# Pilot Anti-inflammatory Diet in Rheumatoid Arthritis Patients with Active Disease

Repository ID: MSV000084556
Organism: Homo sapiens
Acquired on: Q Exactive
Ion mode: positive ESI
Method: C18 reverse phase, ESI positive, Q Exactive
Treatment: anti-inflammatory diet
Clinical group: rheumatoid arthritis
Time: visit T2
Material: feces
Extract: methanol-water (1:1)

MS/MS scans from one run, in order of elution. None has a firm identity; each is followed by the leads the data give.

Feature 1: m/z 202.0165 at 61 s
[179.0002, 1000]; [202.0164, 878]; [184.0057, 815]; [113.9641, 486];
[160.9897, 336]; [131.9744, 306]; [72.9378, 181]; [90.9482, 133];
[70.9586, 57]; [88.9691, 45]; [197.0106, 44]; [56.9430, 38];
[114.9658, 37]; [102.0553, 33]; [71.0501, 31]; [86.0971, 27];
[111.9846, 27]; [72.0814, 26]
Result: Probably not a sample metabolite as such: iron adduct ion, FeC6H12NO3+.

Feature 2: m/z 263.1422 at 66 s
[86.0971, 1000] C5H12N+ (C6H11NO3S lost); [70.0659, 353] C4H8N+ (C7H15NO3S lost); [263.1425, 142] precursor; [150.0584, 136] C5H12NO2S+ (C6H11NO lost);
[120.0814, 48] C8H10N+ (C3H13NO3S lost); [133.0318, 42] C5H9O2S+ (C6H14N2O lost); [104.0533, 37]
Result: Ion C11H23N2O3S+, likely [M+H]+ of C11H22N2O3S; structure open.
Chance of each structure for C11H22N2O3S [M+H]+: Leu-met, CSCCC(NC(=O)C(N)CC(C)C)C(=O)O 0.17; H-Ile-Met-OH, CCC(C)C(N)C(=O)NC(CCSC)C(=O)O 0.07; other 0.76

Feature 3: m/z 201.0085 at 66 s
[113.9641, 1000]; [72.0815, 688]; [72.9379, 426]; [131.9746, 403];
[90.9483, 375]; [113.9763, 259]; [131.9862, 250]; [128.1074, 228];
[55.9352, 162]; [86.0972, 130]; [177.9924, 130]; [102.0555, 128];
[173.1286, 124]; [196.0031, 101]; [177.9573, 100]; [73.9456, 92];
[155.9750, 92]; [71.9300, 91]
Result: Likely inorganic or metal-containing ion.

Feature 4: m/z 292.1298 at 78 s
[188.0708, 1000] C11H10NO2+ (C3H8N2O2 lost); [205.0972, 447] C11H13N2O2+ (C3H5NO2 lost); [292.1285, 195] precursor; [60.0454, 151] C2H6NO+;
[132.0810, 130] C9H10N+ (C5H8N2O4 lost); [115.0507, 112] C4H7N2O2+ (C10H11NO2 lost); [146.0604, 92] C9H8NO+ (C5H10N2O3 lost); [130.0652, 82] C9H8N+ (C5H10N2O4 lost);
[159.0919, 58] C10H11N2+ (C4H7NO4 lost); [246.1236, 57] C13H16N3O2+ (CH2O2 lost); [187.0865, 50] C11H11N2O+ (C3H7NO3 lost); [144.0812, 43] C10H10N+ (C4H8N2O4 lost);
[86.0963, 39]; [93.9085, 30]
Result: Likely NC(CO)C(=O)NC(Cc1c[nH]c2ccccc12)C(=O)O or a close isomer (C14H17N3O4, [M+H]+).
Chance of each structure for C14H17N3O4 [M+H]+: NC(CO)C(=O)NC(Cc1c[nH]c2ccccc12)C(=O)O 0.73; other 0.27

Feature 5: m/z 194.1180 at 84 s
[194.1178, 1000] precursor; [135.0443, 524] C8H7O2+ (C3H9N lost); [58.0660, 149] C3H8N+ (C8H8O2 lost); [188.9250, 39];
[113.9640, 32]; [107.0499, 27] C7H7O+ (C4H9NO lost); [54.9558, 18]; [59.9902, 16]
Result: Tentatively (4-carboxyphenyl)methyl-trimethylazanium, C[N+](C)(C)Cc1ccc(C(=O)O)cc1 (C11H16NO2, [M]+).
Chance of each structure for C11H16NO2 [M]+: (4-carboxyphenyl)methyl-trimethylazanium, C[N+](C)(C)Cc1ccc(C(=O)O)cc1 0.57; (3-carboxyphenyl)methyl-trimethylazanium, C[N+](C)(C)Cc1cccc(C(=O)O)c1 0.06; other 0.37

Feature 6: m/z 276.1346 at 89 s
[188.0710, 1000] C11H10NO2+ (C3H8N2O lost); [205.0976, 552] C11H13N2O2+ (C3H5NO lost); [146.0605, 209] C9H8NO+ (C5H10N2O2 lost); [276.1346, 176] precursor;
[99.0559, 78] C4H7N2O+ (C10H11NO2 lost); [132.0811, 60] C9H10N+ (C5H8N2O3 lost); [84.0813, 58] C5H10N+ (C9H8N2O3 lost); [159.0918, 55] C10H11N2+ (C4H7NO3 lost);
[130.0055, 41]; [76.9068, 39]; [90.1218, 34]
Result: Likely Alanyl-tryptophan, CC(N)C(=O)NC(Cc1c[nH]c2ccccc12)C(=O)O or a close isomer (C14H17N3O3, [M+H]+). Likely class: Carboxylic acids and derivatives.
Chance of each structure for C14H17N3O3 [M+H]+: Alanyl-tryptophan, CC(N)C(=O)NC(Cc1c[nH]c2ccccc12)C(=O)O 0.73; other 0.27

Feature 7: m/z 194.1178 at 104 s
[194.1178, 1000] precursor; [135.0444, 530] C8H7O2+ (C3H9N lost); [58.0660, 180] C3H8N+ (C8H8O2 lost); [107.0494, 35] C7H7O+ (C4H9NO lost);
[188.9257, 28]; [170.9136, 21]; [109.8868, 16]; [91.9867, 16]
Result: Tentatively (4-carboxyphenyl)methyl-trimethylazanium, C[N+](C)(C)Cc1ccc(C(=O)O)cc1 (C11H16NO2, [M]+).
Chance of each structure for C11H16NO2 [M]+: (4-carboxyphenyl)methyl-trimethylazanium, C[N+](C)(C)Cc1ccc(C(=O)O)cc1 0.58; (3-carboxyphenyl)methyl-trimethylazanium, C[N+](C)(C)Cc1cccc(C(=O)O)c1 0.06; other 0.36

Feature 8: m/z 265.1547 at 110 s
[72.0815, 1000] C4H10N+ (C10H11NO3 lost); [166.0863, 129] C9H12NO2+ (C5H9NO lost); [120.0812, 124] C8H10N+ (C6H11NO3 lost); [55.0550, 42] C4H7+;
[265.1553, 41] precursor
Result: [M+H]+ of C14H20N2O3; a weak lead is Valylphenylalanine, CC(C)C(N)C(=O)NC(Cc1ccccc1)C(=O)O or something close to it.
Chance of each structure for C14H20N2O3 [M+H]+: Valylphenylalanine, CC(C)C(N)C(=O)NC(Cc1ccccc1)C(=O)O 0.63; other 0.37

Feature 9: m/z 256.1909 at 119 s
[256.1910, 1000] precursor; [238.1810, 151] C14H24NO2+ (H2O lost); [220.1692, 104]; [70.0658, 33] C4H8N+ (C10H18O3 lost);
[51.9359, 16]
Result: Ion C14H26NO3+, likely [M+H]+ of C14H25NO3; structure open.
Chance of each structure for C14H25NO3 [M+H]+: CC(C)CC1CCOC2(O)C(C1)CN(C)C2C=O 0.07; C=C(C)C1CCC(C)(O)C([N+]2([O-])CCOCC2)C1 0.05; other 0.88

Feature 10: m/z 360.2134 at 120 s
[86.0971, 1000] C5H12N+; [201.1235, 886] C9H17N2O3+ (C7H13NO3 lost); [72.0815, 808] C4H10N+; [132.1021, 790] C6H14NO2+;
[183.1131, 748] C9H15N2O2+ (C7H15NO4 lost); [118.0866, 411] C5H12NO2+; [215.1389, 267] C10H19N2O3+ (C6H11NO3 lost); [197.1291, 262] C10H17N2O2+ (C6H13NO4 lost);
[84.0451, 237] C4H6NO+; [102.0553, 221] C4H8NO2+; [70.0658, 172] C4H8N+; [211.1074, 139] C10H15N2O3+ (C6H15NO3 lost);
[129.1027, 137] C6H13N2O+; [229.1184, 119] C10H17N2O4+ (C6H13NO2 lost); [84.0815, 115] C5H10N+; [156.1019, 108] C8H14NO2+;
[138.0913, 100] C8H12NO+; [110.0725, 96]
Result: [M+H]+ of C16H29N3O6; a weak lead is Glu-Val-Ile, CCC(C)C(NC(=O)C(NC(=O)C(N)CCC(=O)O)C(C)C)C(=O)O or something close to it.
Chance of each structure for C16H29N3O6 [M+H]+: Glu-Val-Ile, CCC(C)C(NC(=O)C(NC(=O)C(N)CCC(=O)O)C(C)C)C(=O)O 0.25; Glu-Val-Leu, CC(C)CC(NC(=O)C(NC(=O)C(N)CCC(=O)O)C(C)C)C(=O)O 0.13; other 0.62

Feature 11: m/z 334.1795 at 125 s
[86.0971, 1000] C5H12N+; [157.1338, 755] C8H17N2O+ (C6H11NO3S lost); [150.0585, 267] C5H12NO2S+ (C9H16N2O2 lost); [70.0659, 253] C4H8N+;
[185.1291, 214] C9H17N2O2+ (C5H11NO2S lost); [84.0814, 188] C5H10N+; [72.0815, 98] C4H10N+; [110.0715, 88] C5H8N3+;
[84.0451, 60] C4H6NO+; [133.0321, 60] C5H9O2S+; [129.1028, 59] C6H13N2O+; [309.3528, 54];
[141.1024, 54] C7H13N2O+ (C7H15NO3S lost); [169.0969, 52] C8H13N2O2+ (C6H15NO2S lost); [104.0532, 43] C4H10NS+; [188.8922, 43];
[88.0402, 40]; [125.0127, 37]
Result: [M+H]+ of C14H27N3O4S; a weak lead is Ala-Leu-Met, CSCCC(NC(=O)C(CC(C)C)NC(=O)C(C)N)C(=O)O or something close to it.
Chance of each structure for C14H27N3O4S [M+H]+: Ala-Leu-Met, CSCCC(NC(=O)C(CC(C)C)NC(=O)C(C)N)C(=O)O 0.20; Ala-Ile-Met, CCC(C)C(NC(=O)C(C)N)C(=O)NC(CCSC)C(=O)O 0.12; other 0.68

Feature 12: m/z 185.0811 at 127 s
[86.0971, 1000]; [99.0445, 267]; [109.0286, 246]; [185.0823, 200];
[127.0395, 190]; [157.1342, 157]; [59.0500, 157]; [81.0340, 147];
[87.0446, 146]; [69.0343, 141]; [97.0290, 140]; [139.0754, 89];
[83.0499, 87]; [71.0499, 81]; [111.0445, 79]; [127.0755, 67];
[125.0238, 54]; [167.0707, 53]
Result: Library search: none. No confident formula. Small ions: 127.0755 C7H11O2+, 127.0395 C6H7O3+, 125.0238 C6H5O3+, 111.0445 C6H7O2+, 109.0286 C6H5O2+, 99.0445 C5H7O2+, 97.0290 C5H5O2+, 87.0446 C4H7O2+, 83.0499 C5H7O+, 81.0340 C5H5O+, 71.0499 C4H7O+, 69.0343 C4H5O+.

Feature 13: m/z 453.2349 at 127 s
[86.0971, 1000] C5H12N+; [72.0816, 522] C4H10N+; [120.0811, 273] C8H10N+; [231.1133, 208] C13H15N2O2+;
[176.1073, 181] C11H14NO+; [225.0986, 172] C9H13N4O3+; [70.0660, 161] C4H8N+; [173.1296, 139] C8H17N2O2+;
[84.0812, 112] C5H10N+; [136.0760, 107] C8H10NO+; [221.1284, 96] C12H17N2O2+; [453.2327, 94] precursor;
[205.1189, 92] C8H17N2O4+; [130.0869, 78] C6H12NO2+; [110.0719, 72] C5H8N3+; [330.1812, 68] C18H24N3O3+ (C3H9NO4 lost);
[207.1136, 64] C11H15N2O2+; [177.0545, 63] C10H9O3+
Result: Best ion formula, uncertain: C21H33N4O7+. This ion alone may not settle the call.

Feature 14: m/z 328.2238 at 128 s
[70.0659, 1000] C4H8N+; [215.1395, 909] C10H19N2O3+ (C6H11NO lost); [86.0970, 311] C5H12N+; [72.0815, 297] C4H10N+;
[229.1554, 246] C11H21N2O3+ (C5H9NO lost); [328.2238, 114] precursor; [84.0815, 101] C5H10N+; [183.1498, 78] C10H19N2O+ (C6H11NO3 lost);
[211.1451, 78] C11H19N2O2+ (C5H11NO2 lost); [91.9177, 63]; [141.1020, 63] C7H13N2O+ (C9H17NO3 lost); [116.0712, 63] C5H10NO2+;
[120.0812, 59] C8H10N+; [187.1078, 57] C8H15N2O3+ (C8H15NO lost); [110.0720, 50] C5H8N3+; [201.1241, 50] C9H17N2O3+ (C7H13NO lost);
[84.0450, 49] C4H6NO+; [129.1026, 35]
Result: [M+H]+ of C16H29N3O4; a weak lead is CCC(C)C(NC(=O)C1CCCN1C(=O)C(N)C(C)C)C(=O)O or something close to it.
Chance of each structure for C16H29N3O4 [M+H]+: Ile-Pro-Val, CCC(C)C(N)C(=O)N1CCCC1C(=O)NC(C(=O)O)C(C)C 0.28; Leu-Pro-Val, CC(C)CC(N)C(=O)N1CCCC1C(=O)NC(C(=O)O)C(C)C 0.10; CCC(C)C(NC(=O)C1CCCN1C(=O)C(N)C(C)C)C(=O)O 0.03; other 0.59

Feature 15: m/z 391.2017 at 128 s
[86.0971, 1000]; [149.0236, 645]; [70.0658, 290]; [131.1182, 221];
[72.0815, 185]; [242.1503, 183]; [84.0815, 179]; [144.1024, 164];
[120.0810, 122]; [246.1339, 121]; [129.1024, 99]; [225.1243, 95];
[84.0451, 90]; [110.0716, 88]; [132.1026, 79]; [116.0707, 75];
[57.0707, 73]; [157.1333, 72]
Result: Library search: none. Ranked ion formulas (unconfirmed): C24H27N2O3+ (score 0.63, explains 87%). If right, neutral C24H26N2O3, [M+H]+. If C24H27N2O3+: fragment formulas: 225.1243 C11H17N2O3+, 157.1333 C8H17N2O+, 149.0236 C8H5O3+, 144.1024 C7H14NO2+, 132.1026 C6H14NO2+, 131.1182 C6H15N2O+, 129.1024 C6H13N2O+, 120.0810 C8H10N+, 116.0707 C5H10NO2+, 86.0971 C5H12N+, 84.0815 C5H10N+, 84.0451 C4H6NO+, 72.0815 C4H10N+, 70.0658 C4H8N+, 57.0707 C4H9+.

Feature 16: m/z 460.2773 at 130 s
[86.0971, 1000] C5H12N+; [147.0768, 463] C5H11N2O3+; [70.0659, 432] C4H8N+; [173.1289, 319] C8H17N2O2+;
[72.0815, 288] C4H10N+; [260.1604, 266] C11H22N3O4+; [201.1233, 242] C9H17N2O3+; [130.0500, 118] C5H8NO3+;
[74.0606, 109] C3H8NO+; [171.1131, 99] C8H15N2O2+; [84.0450, 92] C4H6NO+; [84.0814, 91] C5H10N+;
[215.1396, 85] C10H19N2O3+; [245.1134, 64] C10H17N2O5+; [230.0774, 59] C8H12N3O5+; [230.1143, 58] C9H16N3O4+;
[143.1183, 55] C7H15N2O+; [129.1028, 55] C6H13N2O+
Result: Ion C20H38N5O7+, likely [M+H]+ of C20H37N5O7; structure open. This scan alone may not settle the call.

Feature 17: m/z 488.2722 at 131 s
[86.0971, 1000] C5H12N+; [72.0816, 410] C4H10N+; [200.1396, 237] C9H18N3O2+; [70.0658, 182] C4H8N+;
[228.1339, 159] C10H18N3O3+; [129.1025, 140] C6H13N2O+; [102.0558, 139] C4H8NO2+; [240.0992, 132] C10H14N3O4+;
[261.1448, 128] C11H21N2O5+; [309.3054, 120]; [147.0767, 101] C5H11N2O3+; [84.0451, 89] C4H6NO+;
[84.0816, 82] C5H10N+; [201.1226, 72]; [130.0488, 68]; [141.1030, 64] C7H13N2O+;
[197.1291, 64] C10H17N2O2+; [185.1649, 58] C10H21N2O+
Result: Ion C21H38N5O8+, likely [M+H]+ of C21H37N5O8; structure open.

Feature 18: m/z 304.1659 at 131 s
[159.0919, 1000] C10H11N2+ (C6H11NO3 lost); [287.1394, 527] C16H19N2O3+ (NH3 lost); [72.0815, 500] C4H10N+; [144.0810, 420] C10H10N+ (C6H12N2O3 lost);
[188.0709, 410] C11H10NO2+ (C5H12N2O lost); [132.0810, 288] C9H10N+ (C7H12N2O3 lost); [205.0975, 269] C11H13N2O2+ (C5H9NO lost); [170.0603, 220] C11H8NO+ (C5H14N2O2 lost);
[130.0653, 162] C9H8N+ (C7H14N2O3 lost); [304.1653, 102] precursor; [116.0711, 81] C5H10NO2+ (C11H12N2O lost); [259.1439, 69] C15H19N2O2+ (CH3NO lost);
[98.0606, 35]; [146.0602, 34]; [86.0972, 32]; [55.0550, 32];
[127.0872, 30]; [160.0758, 25]
Result: Likely tryptophylvaline, CC(C)C(NC(=O)C(N)Cc1c[nH]c2ccccc12)C(=O)O or a close isomer (C16H21N3O3, [M+H]+).
Chance of each structure for C16H21N3O3 [M+H]+: tryptophylvaline, CC(C)C(NC(=O)C(N)Cc1c[nH]c2ccccc12)C(=O)O 0.74; other 0.26

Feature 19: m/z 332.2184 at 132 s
[86.0971, 1000] C5H12N+; [72.0816, 589] C4H10N+; [187.1444, 448] C9H19N2O2+ (C6H11NO3 lost); [173.1287, 408] C8H17N2O2+ (C7H13NO3 lost);
[215.1398, 388] C10H19N2O3+ (C5H11NO2 lost); [74.0608, 372] C3H8NO+; [201.1231, 356] C9H17N2O3+ (C6H13NO2 lost); [219.1343, 274] C9H19N2O4+ (C6H11NO lost);
[70.0659, 251] C4H8N+; [233.1496, 221] C10H21N2O4+ (C5H9NO lost); [142.1232, 208] C8H16NO+ (C7H14N2O4 lost); [128.1072, 182] C7H14NO+;
[120.0813, 126] C8H10N+; [84.0815, 112] C5H10N+; [152.1074, 107] C9H14NO+ (C6H16N2O4 lost); [169.1335, 78] C9H17N2O+ (C6H13NO4 lost);
[314.2087, 74] C15H28N3O4+ (H2O lost); [118.0867, 73] C5H12NO2+
Result: Ion C15H30N3O5+, likely [M+H]+ of C15H29N3O5; structure open.
Chance of each structure for C15H29N3O5 [M+H]+: Leu-Thr-Val, CC(C)CC(N)C(=O)NC(C(=O)NC(C(=O)O)C(C)C)C(C)O 0.07; Val-Thr-Leu, CC(C)CC(NC(=O)C(NC(=O)C(N)C(C)C)C(C)O)C(=O)O 0.07; other 0.86

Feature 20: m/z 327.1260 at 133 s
[309.1156, 1000] C19H18ClN2+ (H2O lost); [280.0891, 989] C18H15ClN+ (CH5NO lost); [257.1199, 803] C19H15N+•; [327.1255, 734] precursor;
[292.0892, 366] C19H15ClN+ (H2O + NH3 lost); [275.1303, 266] C19H17NO+•; [310.0999, 236] C19H17ClNO+ (NH3 lost); [86.0973, 188] C5H12N+;
[72.0816, 175] C4H10N+; [298.1016, 149]; [70.0661, 139] C4H8N+; [89.0605, 93];
[110.0724, 92]; [277.0665, 92]; [82.0661, 92] C5H8N+; [265.0667, 82];
[309.1510, 65]; [84.0816, 64] C5H10N+
Result: [M+H]+ of C19H19ClN2O; a weak lead is OC1Cc2cccnc2C(=C2CCNCC2)c2ccc(Cl)cc21 or something close to it.
Chance of each structure for C19H19ClN2O [M+H]+: OC1Cc2cccnc2C(=C2CCNCC2)c2ccc(Cl)cc21 0.11; OC1Cc2cc(Cl)ccc2C(=C2CCNCC2)c2ncccc21 0.09; [O-][n+]1cccc2c1C(=C1CCNCC1)c1ccc(Cl)cc1CC2 0.04; OC1(C2CCNCC2)c2ccc(Cl)cc2C=Cc2cccnc21 0.03; other 0.73

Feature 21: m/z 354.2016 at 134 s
[354.2009, 1000] precursor; [241.1160, 496] C9H18N2NaO4+ (C6H11NO lost); [86.0970, 458] C5H12N+; [70.0658, 323] C4H8N+;
[120.0812, 258] C8H10N+; [84.0814, 181] C5H10N+; [129.1031, 175] C6H13N2O+; [255.1323, 133] C10H20N2NaO4+ (C5H9NO lost);
[142.0478, 129] C4H9NNaO3+; [72.0816, 108] C4H10N+; [110.0719, 97] C5H8N3+; [84.0449, 96] C4H6NO+;
[136.0761, 82] C8H10NO+; [290.1111, 78]; [197.0891, 77]; [87.0554, 73] C3H7N2O+;
[350.8309, 63]; [205.0003, 60]
Result: Ion C15H29N3NaO5+, likely [M+Na]+ of C15H29N3O5; structure open.

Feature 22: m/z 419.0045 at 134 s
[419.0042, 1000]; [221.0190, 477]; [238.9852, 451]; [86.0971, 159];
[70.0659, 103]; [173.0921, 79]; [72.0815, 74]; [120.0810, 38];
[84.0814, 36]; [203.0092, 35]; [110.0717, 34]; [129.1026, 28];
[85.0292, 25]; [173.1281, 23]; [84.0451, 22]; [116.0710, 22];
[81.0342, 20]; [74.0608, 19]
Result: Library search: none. No confident formula. Small ions: 173.0921 C7H13N2O3+, 129.1026 C6H13N2O+, 120.0810 C8H10N+, 110.0717 C5H8N3+, 86.0971 C5H12N+, 85.0292 C4H5O2+, 84.0814 C5H10N+, 72.0815 C4H10N+, 70.0659 C4H8N+. Possible markers: 86.0971 (leucine or isoleucine immonium), 70.0659 (proline immonium).

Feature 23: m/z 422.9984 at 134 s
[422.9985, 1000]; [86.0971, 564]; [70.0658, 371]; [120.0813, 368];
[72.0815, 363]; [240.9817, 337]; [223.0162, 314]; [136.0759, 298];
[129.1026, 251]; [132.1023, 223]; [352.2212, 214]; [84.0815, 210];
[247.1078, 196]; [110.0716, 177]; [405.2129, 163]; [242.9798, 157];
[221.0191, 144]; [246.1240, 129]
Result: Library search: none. No confident formula. Small ions: 136.0759 C8H10NO+, 132.1023 C6H14NO2+, 129.1026 C6H13N2O+, 120.0813 C8H10N+, 110.0716 C5H8N3+, 86.0971 C5H12N+, 84.0815 C5H10N+, 72.0815 C4H10N+, 70.0658 C4H8N+. Possible markers: 136.0759 (tyrosine immonium), 120.0813 (phenylalanine immonium), 110.0716 (histidine immonium).

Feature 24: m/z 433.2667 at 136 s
[86.0971, 1000] C5H12N+; [72.0815, 220] C4H10N+; [187.1443, 181] C9H19N2O2+; [70.0659, 175] C4H8N+;
[173.1289, 161] C8H17N2O2+; [197.1288, 143] C10H17N2O2+; [219.1329, 141]; [215.1382, 140];
[201.1247, 96] C9H17N2O3+; [142.1233, 93] C8H16NO+; [120.0813, 82] C8H10N+; [110.0720, 80] C5H8N3+;
[185.0931, 74] C8H13N2O3+; [74.0612, 73] C3H8NO+; [130.0873, 58] C6H12NO2+; [159.1133, 56] C7H15N2O2+;
[233.1505, 55] C10H21N2O4+; [116.0714, 52] C5H10NO2+
Result: Best ion formula, uncertain: C19H37N4O7+.

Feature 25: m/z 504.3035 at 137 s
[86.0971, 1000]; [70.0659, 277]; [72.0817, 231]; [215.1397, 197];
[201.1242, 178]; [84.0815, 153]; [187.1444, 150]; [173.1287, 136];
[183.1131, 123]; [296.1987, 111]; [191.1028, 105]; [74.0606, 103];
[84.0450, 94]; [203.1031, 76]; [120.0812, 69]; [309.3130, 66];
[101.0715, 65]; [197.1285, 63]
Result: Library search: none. No confident formula. Small ions: 173.1287 C8H17N2O2+, 120.0812 C8H10N+, 101.0715 C4H9N2O+, 86.0971 C5H12N+, 84.0815 C5H10N+, 84.0450 C4H6NO+, 74.0606 C3H8NO+, 72.0817 C4H10N+, 70.0659 C4H8N+. Possible markers: 86.0971 (leucine or isoleucine immonium), 84.0815 (lysine or pipecolate immonium), 70.0659 (proline immonium).
